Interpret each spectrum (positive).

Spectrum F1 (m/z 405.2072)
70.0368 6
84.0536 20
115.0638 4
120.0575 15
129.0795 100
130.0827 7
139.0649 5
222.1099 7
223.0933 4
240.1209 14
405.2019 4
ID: Likely magnesium adduct ion: MgC14H34N2O8Na+. It comes off at 2.3 min.

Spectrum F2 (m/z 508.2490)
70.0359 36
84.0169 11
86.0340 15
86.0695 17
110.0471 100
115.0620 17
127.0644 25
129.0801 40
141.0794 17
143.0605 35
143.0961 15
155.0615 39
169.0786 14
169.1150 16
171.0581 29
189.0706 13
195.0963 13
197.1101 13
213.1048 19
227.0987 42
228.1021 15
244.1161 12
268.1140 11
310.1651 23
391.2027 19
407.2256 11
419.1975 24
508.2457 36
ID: Small ions: 143.0605 C9H7N2+. It comes off at 2.3 min.

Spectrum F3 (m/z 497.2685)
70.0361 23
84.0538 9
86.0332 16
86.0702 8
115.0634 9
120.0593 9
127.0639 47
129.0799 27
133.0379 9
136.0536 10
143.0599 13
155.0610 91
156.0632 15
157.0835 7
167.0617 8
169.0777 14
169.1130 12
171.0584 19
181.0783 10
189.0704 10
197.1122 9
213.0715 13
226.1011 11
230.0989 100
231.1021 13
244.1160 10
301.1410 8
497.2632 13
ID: Small ions: 143.0599 C9H7N2+. It comes off at 2.3 min.

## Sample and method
Sample origin: Staphylococcus sp.
Instrument: impact HD
This injection: setting: human skin isolate; material: culture extract of skin isolate; extract: SPE HLB, 100% MeOH elution; medium: TSB
Data set: Human Skin Microbiome Isolates
Keywords: Microorganisms, Human skin, Skin isolates, Skin microbiome
